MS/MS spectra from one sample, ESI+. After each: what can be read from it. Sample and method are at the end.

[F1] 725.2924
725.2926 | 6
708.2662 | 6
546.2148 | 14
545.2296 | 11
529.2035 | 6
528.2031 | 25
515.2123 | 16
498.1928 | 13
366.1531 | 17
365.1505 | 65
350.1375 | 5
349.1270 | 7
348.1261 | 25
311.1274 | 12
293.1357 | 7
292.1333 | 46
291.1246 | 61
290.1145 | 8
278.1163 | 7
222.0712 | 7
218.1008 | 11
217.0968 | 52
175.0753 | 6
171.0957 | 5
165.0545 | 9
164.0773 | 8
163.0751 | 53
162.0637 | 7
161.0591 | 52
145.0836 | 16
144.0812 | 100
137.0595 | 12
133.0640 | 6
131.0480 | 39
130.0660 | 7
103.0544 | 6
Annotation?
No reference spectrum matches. No formula scored well. Losses from the precursor: C6H12O6 to 545.2296. Small ions: 144.0812 C10H10N+, 103.0544 C8H7+. RT = 228 s

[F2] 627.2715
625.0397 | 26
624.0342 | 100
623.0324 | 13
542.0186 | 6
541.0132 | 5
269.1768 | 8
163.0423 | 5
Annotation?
Ion formula C36H39N2O8+; adduct and structure open. This scan alone may not settle the call. Some main peaks are unassigned, so the spectrum may be mixed. RT = 268 s

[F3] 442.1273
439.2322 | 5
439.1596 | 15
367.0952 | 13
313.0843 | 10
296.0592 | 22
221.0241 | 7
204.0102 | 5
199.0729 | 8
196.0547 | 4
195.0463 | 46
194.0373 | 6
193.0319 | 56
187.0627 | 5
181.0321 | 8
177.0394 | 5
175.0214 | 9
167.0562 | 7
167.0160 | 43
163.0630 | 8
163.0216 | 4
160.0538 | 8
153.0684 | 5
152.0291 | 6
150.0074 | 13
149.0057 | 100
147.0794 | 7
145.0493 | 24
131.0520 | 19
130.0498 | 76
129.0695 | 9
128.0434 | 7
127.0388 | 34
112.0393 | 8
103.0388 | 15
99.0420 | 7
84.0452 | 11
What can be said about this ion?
Ion C18H24N3O8S+, likely [M+H]+ of C18H23N3O8S; structure open. Likely class: Carboxylic acids and derivatives. RT = 196 s.
Ranked candidates for C18H23N3O8S [M+H]+: NC(CCC(=O)NC(CSC=Cc1ccc(O)c(O)c1)C(=O)NCC(=O)O)C(=O)O (50%); C=Cc1ccc(O)c(O)c1SCC(NC(=O)CCC(N)C(=O)O)C(=O)NCC(=O)O (4%); other (46%)

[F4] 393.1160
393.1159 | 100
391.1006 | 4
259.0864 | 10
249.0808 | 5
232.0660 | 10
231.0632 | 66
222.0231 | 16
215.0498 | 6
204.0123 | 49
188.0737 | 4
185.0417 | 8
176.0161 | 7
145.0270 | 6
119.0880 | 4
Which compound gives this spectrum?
Assigned ions: 231.0632 C11H12NaO4+, 185.0417 C6H10NaO5+. Ion C17H22NaO9+, likely [M+Na]+ of C17H22O9; structure open. RT = 215 s

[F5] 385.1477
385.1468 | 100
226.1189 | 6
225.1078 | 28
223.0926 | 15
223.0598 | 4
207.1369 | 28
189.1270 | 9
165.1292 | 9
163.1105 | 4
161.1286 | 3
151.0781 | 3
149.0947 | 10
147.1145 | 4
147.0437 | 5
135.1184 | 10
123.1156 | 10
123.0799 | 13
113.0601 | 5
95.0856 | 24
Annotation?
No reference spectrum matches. No formula scored well. Small ions: 161.1286 C7H17N2O2+, 113.0601 C6H9O2+, 95.0856 C7H11+. RT = 191 s

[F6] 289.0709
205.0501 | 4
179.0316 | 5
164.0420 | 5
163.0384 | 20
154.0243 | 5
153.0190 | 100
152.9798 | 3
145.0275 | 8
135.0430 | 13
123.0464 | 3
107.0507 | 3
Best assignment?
Ion formula C15H13O6+; adduct and structure open. Likely class: Flavonoids. This scan alone may not settle the call. RT = 222 s

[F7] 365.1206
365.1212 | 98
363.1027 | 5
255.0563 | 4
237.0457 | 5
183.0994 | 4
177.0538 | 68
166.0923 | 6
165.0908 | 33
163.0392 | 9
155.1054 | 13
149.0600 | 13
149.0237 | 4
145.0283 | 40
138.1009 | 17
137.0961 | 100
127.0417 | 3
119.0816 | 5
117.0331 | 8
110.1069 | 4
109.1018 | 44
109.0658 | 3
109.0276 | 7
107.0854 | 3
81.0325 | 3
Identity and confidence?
Ion C16H22NaO8+, likely [M+Na]+ of C16H22O8; structure open. Another ion of the same compound would help confirm this. RT = 207 s

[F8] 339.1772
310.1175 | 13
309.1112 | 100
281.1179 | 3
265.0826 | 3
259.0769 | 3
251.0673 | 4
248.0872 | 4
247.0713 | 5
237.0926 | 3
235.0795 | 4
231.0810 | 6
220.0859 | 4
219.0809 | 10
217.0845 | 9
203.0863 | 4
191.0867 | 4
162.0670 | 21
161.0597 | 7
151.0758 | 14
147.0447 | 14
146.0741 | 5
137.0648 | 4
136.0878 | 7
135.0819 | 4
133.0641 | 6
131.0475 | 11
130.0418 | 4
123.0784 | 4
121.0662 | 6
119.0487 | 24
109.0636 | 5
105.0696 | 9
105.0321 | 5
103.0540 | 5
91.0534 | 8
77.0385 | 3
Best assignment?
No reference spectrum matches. No formula scored well. Small ions: 105.0696 C8H9+, 103.0540 C8H7+, 91.0534 C7H7+. RT = 291 s

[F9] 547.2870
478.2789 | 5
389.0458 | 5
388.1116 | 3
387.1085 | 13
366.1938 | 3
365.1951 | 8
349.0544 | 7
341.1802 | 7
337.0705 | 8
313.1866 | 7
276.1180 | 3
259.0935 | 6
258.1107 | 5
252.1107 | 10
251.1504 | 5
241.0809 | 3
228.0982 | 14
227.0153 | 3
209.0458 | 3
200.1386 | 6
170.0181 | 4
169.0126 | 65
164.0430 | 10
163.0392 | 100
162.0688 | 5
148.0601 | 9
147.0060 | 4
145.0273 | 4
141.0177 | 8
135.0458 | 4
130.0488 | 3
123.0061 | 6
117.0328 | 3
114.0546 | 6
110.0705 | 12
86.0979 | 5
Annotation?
Tentative composition C26H39N6O7+. This scan alone may not settle the call. RT = 241 s

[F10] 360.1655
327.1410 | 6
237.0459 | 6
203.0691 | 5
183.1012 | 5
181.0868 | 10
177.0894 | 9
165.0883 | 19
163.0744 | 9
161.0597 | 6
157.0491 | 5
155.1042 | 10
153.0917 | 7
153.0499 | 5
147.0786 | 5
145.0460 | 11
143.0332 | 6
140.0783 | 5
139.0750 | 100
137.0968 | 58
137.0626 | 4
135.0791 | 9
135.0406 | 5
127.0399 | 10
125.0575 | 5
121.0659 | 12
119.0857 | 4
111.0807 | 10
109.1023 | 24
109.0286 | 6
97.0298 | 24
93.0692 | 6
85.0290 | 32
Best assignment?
Main product ions: 139.0750 C8H11O2+, 137.0968 C9H13O+, 85.0290 C4H5O2+. Ion C16H26NO8+, likely [M+NH4]+ of C16H22O8; structure open. RT = 207 s

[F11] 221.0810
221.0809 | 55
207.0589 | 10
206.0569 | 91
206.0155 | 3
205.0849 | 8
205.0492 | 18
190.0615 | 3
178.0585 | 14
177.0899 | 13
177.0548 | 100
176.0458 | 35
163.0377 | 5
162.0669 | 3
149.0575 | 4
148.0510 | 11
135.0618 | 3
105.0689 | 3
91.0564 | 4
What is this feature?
Assigned ions: 205.0492 C11H9O4+, 177.0899 C11H13O2+, 177.0548 C10H9O3+. [M+H]+ of C12H12O4; probably Eugenitin, COc1cc2oc(C)cc(=O)c2c(O)c1C or a near isomer. Likely class: Benzopyrans. RT = 263 s.
Ranked candidates for C12H12O4 [M+H]+: Eugenitin, COc1cc2oc(C)cc(=O)c2c(O)c1C (35%); 2,6-dimethyl-5-methoxyl-7-hydroxylchromone, COc1c(C)c(O)cc2oc(C)cc(=O)c12 (6%); Isoeugenitin, COc1cc(O)c2c(=O)cc(C)oc2c1C (4%); other (55%)

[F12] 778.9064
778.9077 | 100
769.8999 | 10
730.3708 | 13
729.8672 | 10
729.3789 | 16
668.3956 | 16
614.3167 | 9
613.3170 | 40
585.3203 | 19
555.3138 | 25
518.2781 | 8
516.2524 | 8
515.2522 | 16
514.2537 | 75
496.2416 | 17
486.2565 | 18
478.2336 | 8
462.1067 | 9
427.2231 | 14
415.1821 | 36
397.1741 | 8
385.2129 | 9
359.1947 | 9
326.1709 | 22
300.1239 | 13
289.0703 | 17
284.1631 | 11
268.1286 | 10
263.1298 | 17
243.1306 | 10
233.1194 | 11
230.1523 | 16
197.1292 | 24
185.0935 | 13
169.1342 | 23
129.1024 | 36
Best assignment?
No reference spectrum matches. No formula scored well. Small ions: 129.1024 C6H13N2O+. RT = 222 s

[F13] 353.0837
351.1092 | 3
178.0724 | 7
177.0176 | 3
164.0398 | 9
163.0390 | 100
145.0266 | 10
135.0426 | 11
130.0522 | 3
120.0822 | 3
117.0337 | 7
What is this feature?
[M+Na]+ of C14H18O9; probably Vanillic acid 4-beta-d-glucoside, COc1cc(C(=O)O)ccc1OC1OC(CO)C(O)C(O)C1O or a near isomer. RT = 38 s.
Ranked candidates for C14H18O9 [M+Na]+: Vanillic acid 4-beta-d-glucoside, COc1cc(C(=O)O)ccc1OC1OC(CO)C(O)C(O)C1O (10%); other (90%)

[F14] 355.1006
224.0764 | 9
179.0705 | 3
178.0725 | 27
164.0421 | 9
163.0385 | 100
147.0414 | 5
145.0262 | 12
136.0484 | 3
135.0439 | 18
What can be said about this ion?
Tentative composition C14H20NaO9+. This spectrum alone may not be enough to confirm it. RT = 51 s

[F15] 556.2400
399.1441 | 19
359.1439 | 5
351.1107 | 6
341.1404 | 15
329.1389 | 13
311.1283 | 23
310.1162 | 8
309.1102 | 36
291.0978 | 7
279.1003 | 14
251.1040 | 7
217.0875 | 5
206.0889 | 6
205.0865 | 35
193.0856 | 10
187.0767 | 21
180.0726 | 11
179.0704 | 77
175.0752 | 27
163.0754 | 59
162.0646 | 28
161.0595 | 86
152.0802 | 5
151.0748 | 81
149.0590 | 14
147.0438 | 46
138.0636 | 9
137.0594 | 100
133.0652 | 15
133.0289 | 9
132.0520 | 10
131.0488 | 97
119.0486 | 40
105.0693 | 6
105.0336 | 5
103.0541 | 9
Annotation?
Tentatively COc1cc(C(OC2OC(CO)C(O)C(O)C2O)C(CO)Oc2ccc(C=CCO)cc2OC)ccc1O or a related isomer (C26H34O12, [M+NH4]+). RT = 198 s.
Ranked candidates for C26H34O12 [M+NH4]+: Citrusin A, COc1cc(C=CCO)ccc1OC(CO)C(O)c1ccc(OC2OC(CO)C(O)C(O)C2O)c(OC)c1 (30%); COc1ccc(C(OC2OC(CO)C(O)C(O)C2O)C(CO)Oc2ccc(C=CCO)cc2OC)cc1O (13%); COc1cc(C(OC2OC(CO)C(O)C(O)C2O)C(CO)Oc2ccc(C=CCO)cc2OC)ccc1O (11%); COc1cc(C(O)C(CO)Oc2ccc(C=CCOC3OC(CO)C(O)C(O)C3O)cc2OC)ccc1O (7%); COc1cc(C(O)C(COC2OC(CO)C(O)C(O)C2O)Oc2ccc(C=CCO)cc2OC)ccc1O (7%); other (32%)

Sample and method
Source given for the study: food metagenome
MS platform: maXis
Study design: A reference collection of about 3500 food and beverage samples from the Global FoodOmics Project, analysed by untargeted LC-MS/MS to support a food-specific spectral search tool. The runs are not arranged as a controlled experiment with comparison groups.
Material: food and beverage
Method: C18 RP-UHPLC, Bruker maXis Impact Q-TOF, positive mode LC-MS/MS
Extract: ethanol
Project: Global Foodomics dataset 3500
Tags: food
MassIVE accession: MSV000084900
